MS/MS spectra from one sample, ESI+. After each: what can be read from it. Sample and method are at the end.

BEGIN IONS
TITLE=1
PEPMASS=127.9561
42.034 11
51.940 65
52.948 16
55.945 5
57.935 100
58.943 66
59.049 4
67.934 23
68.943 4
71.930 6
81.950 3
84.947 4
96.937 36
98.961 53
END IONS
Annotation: Likely inorganic or metal-containing ion. Estimated probability 0.80.

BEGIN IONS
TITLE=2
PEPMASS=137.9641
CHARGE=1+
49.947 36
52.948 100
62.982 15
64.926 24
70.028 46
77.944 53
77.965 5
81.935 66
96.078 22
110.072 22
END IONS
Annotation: Likely inorganic or metal-containing ion. Estimated probability 0.65.

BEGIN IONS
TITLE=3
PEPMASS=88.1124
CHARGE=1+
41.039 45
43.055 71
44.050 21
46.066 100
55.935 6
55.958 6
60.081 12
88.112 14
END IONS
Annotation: Ion C5H14N+, likely [M+H]+ of C5H13N; structure open. Likely class: Organonitrogen compounds. Estimated probability 0.89.
Structure candidates for C5H13N [M+H]+, most likely first: 16% N-ethylpropan-1-amine, CCCNCC; 8% N,N-dimethylpropan-1-amine, CCCN(C)C; 4% N-ethylpropan-2-amine, CCNC(C)C; 3% methanidyl-methyl-propan-2-ylazanium, [CH2-][NH+](C)C(C)C; 69% not listed
Fragment ions: 88.112 = C5H14N+ precursor; 60.081 = C3H10N+ loss of C2H4; 46.066 = C2H8N+ loss of C3H6; 44.050 = C2H6N+ loss of C3H8; 43.055 = C3H7+ loss of C2H7N; 41.039 = C3H5+ loss of C2H9N

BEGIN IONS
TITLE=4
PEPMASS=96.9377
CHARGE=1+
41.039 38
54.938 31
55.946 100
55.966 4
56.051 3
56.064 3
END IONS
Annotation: Likely inorganic or metal-containing ion. Estimated probability 0.80.

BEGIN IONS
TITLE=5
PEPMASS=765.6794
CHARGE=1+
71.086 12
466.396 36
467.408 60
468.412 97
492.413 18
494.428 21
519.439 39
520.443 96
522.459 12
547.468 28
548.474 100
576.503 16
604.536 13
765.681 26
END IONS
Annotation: By mass alone: 71.086 C5H11+.

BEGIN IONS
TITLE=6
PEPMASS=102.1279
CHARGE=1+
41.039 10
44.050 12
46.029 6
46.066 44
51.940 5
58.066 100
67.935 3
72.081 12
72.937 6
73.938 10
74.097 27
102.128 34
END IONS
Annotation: [M+H]+ of C6H15N, probably Triethylamine, CCN(CC)CC. Likely class: Organonitrogen compounds. Estimated probability 0.80.
Structure candidates for C6H15N [M+H]+, most likely first: 80% Triethylamine, CCN(CC)CC; 20% not listed
Fragment ions: 102.128 = C6H16N+ precursor; 74.097 = C4H12N+ loss of C2H4; 72.081 = C4H10N+ loss of C2H6; 58.066 = C3H8N+ loss of C3H8; 46.066 = C2H8N+ loss of C4H8; 44.050 = C2H6N+ loss of C4H10; 41.039 = C3H5+ loss of C3H11N

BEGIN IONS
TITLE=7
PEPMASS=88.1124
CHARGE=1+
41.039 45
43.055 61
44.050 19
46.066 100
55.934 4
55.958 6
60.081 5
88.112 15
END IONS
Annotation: Ion C5H14N+, likely [M+H]+ of C5H13N; structure open. Estimated probability 0.89.
Structure candidates for C5H13N [M+H]+, most likely first: 16% N-ethylpropan-1-amine, CCCNCC; 8% N,N-dimethylpropan-1-amine, CCCN(C)C; 4% N-ethylpropan-2-amine, CCNC(C)C; 3% methanidyl-methyl-propan-2-ylazanium, [CH2-][NH+](C)C(C)C; 69% not listed
Fragment ions: 88.112 = C5H14N+ precursor; 60.081 = C3H10N+ loss of C2H4; 46.066 = C2H8N+ loss of C3H6; 44.050 = C2H6N+ loss of C3H8; 43.055 = C3H7+ loss of C2H7N; 41.039 = C3H5+ loss of C2H9N

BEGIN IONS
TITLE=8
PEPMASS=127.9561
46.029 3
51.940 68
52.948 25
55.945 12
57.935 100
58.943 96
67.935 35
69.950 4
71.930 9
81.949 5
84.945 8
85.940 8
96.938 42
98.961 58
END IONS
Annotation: Likely inorganic or metal-containing ion. Estimated probability 0.80.

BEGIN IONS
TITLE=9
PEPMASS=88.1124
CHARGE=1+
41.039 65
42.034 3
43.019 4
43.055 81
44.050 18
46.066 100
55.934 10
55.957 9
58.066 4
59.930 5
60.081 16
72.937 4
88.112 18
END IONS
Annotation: Ion C5H14N+, likely [M+H]+ of C5H13N; structure open. Estimated probability 0.89.
Structure candidates for C5H13N [M+H]+, most likely first: 16% N-ethylpropan-1-amine, CCCNCC; 8% N,N-dimethylpropan-1-amine, CCCN(C)C; 4% N-ethylpropan-2-amine, CCNC(C)C; 3% methanidyl-methyl-propan-2-ylazanium, [CH2-][NH+](C)C(C)C; 69% not listed
Fragment ions: 88.112 = C5H14N+ precursor; 60.081 = C3H10N+ loss of C2H4; 46.066 = C2H8N+ loss of C3H6; 44.050 = C2H6N+ loss of C3H8; 43.055 = C3H7+ loss of C2H7N; 41.039 = C3H5+ loss of C2H9N

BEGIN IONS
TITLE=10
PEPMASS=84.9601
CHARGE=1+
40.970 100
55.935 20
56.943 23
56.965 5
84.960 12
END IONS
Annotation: Likely inorganic or metal-containing ion. Estimated probability 0.80.

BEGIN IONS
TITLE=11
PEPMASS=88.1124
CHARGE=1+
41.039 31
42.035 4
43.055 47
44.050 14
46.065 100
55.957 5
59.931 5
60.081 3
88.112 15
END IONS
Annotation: Ion C5H14N+, likely [M+H]+ of C5H13N; structure open. Estimated probability 0.89.
Structure candidates for C5H13N [M+H]+, most likely first: 16% N-ethylpropan-1-amine, CCCNCC; 8% N,N-dimethylpropan-1-amine, CCCN(C)C; 4% N-ethylpropan-2-amine, CCNC(C)C; 3% methanidyl-methyl-propan-2-ylazanium, [CH2-][NH+](C)C(C)C; 69% not listed
Fragment ions: 88.112 = C5H14N+ precursor; 46.065 = C2H8N+ loss of C3H6; 44.050 = C2H6N+ loss of C3H8; 43.055 = C3H7+ loss of C2H7N; 41.039 = C3H5+ loss of C2H9N

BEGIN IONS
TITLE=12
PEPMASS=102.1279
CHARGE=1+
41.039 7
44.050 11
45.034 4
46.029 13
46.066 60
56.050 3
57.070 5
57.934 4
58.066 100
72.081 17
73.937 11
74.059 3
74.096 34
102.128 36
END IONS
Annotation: [M+H]+ of C6H15N, probably Triethylamine, CCN(CC)CC. Estimated probability 0.80.
Structure candidates for C6H15N [M+H]+, most likely first: 80% Triethylamine, CCN(CC)CC; 20% not listed
Fragment ions: 102.128 = C6H16N+ precursor; 74.096 = C4H12N+ loss of C2H4; 72.081 = C4H10N+ loss of C2H6; 58.066 = C3H8N+ loss of C3H8; 57.070 = C4H9+ loss of C2H7N; 46.066 = C2H8N+ loss of C4H8; 44.050 = C2H6N+ loss of C4H10; 41.039 = C3H5+ loss of C3H11N

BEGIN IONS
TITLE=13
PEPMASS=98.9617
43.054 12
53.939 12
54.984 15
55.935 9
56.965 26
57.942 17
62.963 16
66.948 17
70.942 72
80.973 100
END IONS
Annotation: Likely inorganic or metal-containing ion. Estimated probability 0.80.

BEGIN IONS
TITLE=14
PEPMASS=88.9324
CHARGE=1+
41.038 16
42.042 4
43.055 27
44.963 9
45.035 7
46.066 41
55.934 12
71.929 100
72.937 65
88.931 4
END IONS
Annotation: Reads as iron adduct ion (FeHO2+). Estimated probability 0.97.

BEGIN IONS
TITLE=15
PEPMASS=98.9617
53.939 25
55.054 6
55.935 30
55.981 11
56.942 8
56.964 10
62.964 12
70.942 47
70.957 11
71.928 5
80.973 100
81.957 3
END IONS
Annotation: Likely inorganic or metal-containing ion. Estimated probability 0.80.

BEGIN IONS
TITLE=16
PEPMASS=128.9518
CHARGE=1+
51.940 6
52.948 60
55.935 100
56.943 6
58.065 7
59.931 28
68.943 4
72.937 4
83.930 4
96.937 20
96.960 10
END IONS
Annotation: Likely inorganic or metal-containing ion. Estimated probability 0.80.

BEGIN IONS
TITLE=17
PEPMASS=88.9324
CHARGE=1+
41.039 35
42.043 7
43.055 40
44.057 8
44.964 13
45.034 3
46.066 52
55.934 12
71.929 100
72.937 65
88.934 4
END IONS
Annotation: Reads as iron adduct ion (FeHO2+). Estimated probability 0.97.

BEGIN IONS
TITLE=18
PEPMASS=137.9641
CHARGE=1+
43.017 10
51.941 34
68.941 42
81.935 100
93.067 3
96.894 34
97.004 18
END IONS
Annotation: Likely inorganic or metal-containing ion. Estimated probability 0.80.

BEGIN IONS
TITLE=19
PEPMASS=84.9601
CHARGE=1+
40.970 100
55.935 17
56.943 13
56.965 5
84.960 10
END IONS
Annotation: Likely inorganic or metal-containing ion. Estimated probability 0.80.

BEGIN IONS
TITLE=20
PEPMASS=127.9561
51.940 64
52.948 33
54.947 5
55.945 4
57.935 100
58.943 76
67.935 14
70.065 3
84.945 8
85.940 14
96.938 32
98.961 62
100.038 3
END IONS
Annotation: Likely inorganic or metal-containing ion. Estimated probability 0.80.

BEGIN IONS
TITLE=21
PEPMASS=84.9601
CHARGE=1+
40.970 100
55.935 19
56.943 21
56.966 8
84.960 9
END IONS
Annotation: Likely inorganic or metal-containing ion. Estimated probability 0.80.

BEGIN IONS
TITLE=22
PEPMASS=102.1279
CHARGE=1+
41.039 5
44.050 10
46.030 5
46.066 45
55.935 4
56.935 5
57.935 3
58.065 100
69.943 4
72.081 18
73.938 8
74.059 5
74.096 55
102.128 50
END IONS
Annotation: Tentatively Triethylamine, CCN(CC)CC (C6H15N, [M+H]+). This spectrum alone may not be enough to confirm it. Estimated probability 0.50.
Structure candidates for C6H15N [M+H]+, most likely first: 50% Triethylamine, CCN(CC)CC; 50% not listed
Fragment ions: 102.128 = C6H16N+ precursor; 74.096 = C4H12N+ loss of C2H4; 72.081 = C4H10N+ loss of C2H6; 58.065 = C3H8N+ loss of C3H8; 44.050 = C2H6N+ loss of C4H10; 41.039 = C3H5+ loss of C3H11N

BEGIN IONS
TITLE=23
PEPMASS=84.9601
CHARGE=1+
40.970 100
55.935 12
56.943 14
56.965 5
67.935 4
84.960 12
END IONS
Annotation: Likely inorganic or metal-containing ion. Estimated probability 0.80.

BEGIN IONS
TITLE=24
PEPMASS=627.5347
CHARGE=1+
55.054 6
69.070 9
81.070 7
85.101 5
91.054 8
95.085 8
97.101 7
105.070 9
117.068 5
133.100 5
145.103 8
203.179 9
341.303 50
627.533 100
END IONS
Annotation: By mass alone: 105.070 C8H9+, 97.101 C7H13+, 95.085 C7H11+, 91.054 C7H7+, 85.101 C6H13+, 81.070 C6H9+, 69.070 C5H9+, 55.054 C4H7+. Commonly read as 91.054 (benzyl or tropylium), though other structures fit.

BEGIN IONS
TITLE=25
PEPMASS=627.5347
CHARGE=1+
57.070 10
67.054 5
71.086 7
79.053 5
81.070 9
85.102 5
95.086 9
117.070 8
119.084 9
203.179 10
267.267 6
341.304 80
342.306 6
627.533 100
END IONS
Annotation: Tentative composition C41H71O4+. Estimated probability 0.51.
Fragment ions: 627.533 = C41H71O4+ precursor; 341.304 = C21H41O3+; 203.179 = C15H23+; 117.070 = C9H9+; 95.086 = C7H11+; 85.102 = C6H13+; 81.070 = C6H9+; 71.086 = C5H11+; 67.054 = C5H7+; 57.070 = C4H9+

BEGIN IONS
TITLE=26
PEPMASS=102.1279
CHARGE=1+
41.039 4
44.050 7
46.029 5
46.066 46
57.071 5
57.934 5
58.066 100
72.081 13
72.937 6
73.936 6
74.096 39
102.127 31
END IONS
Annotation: [M+H]+ of C6H15N, probably Triethylamine, CCN(CC)CC. Estimated probability 0.80.
Structure candidates for C6H15N [M+H]+, most likely first: 80% Triethylamine, CCN(CC)CC; 20% not listed
Fragment ions: 102.127 = C6H16N+ precursor; 74.096 = C4H12N+ loss of C2H4; 72.081 = C4H10N+ loss of C2H6; 58.066 = C3H8N+ loss of C3H8; 57.071 = C4H9+ loss of C2H7N; 46.066 = C2H8N+ loss of C4H8; 44.050 = C2H6N+ loss of C4H10; 41.039 = C3H5+ loss of C3H11N

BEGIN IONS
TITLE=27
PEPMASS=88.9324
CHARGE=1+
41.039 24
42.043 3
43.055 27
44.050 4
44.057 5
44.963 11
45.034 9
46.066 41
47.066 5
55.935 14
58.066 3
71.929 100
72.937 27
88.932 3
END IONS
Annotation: Reads as iron adduct ion (FeHO2+). Estimated probability 0.97.

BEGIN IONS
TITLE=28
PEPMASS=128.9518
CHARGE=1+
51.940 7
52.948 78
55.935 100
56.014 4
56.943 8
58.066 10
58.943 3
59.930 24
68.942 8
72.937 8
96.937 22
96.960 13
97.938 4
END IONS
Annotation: Likely inorganic or metal-containing ion. Estimated probability 0.80.

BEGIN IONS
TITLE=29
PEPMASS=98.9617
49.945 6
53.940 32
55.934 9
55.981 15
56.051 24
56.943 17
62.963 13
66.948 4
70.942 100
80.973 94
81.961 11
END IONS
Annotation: Likely inorganic or metal-containing ion. Estimated probability 0.80.

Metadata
Species: Homo sapiens
Instrument: 6545 Q-TOF LC/MS
Dose: 20 uL injection
Dataset: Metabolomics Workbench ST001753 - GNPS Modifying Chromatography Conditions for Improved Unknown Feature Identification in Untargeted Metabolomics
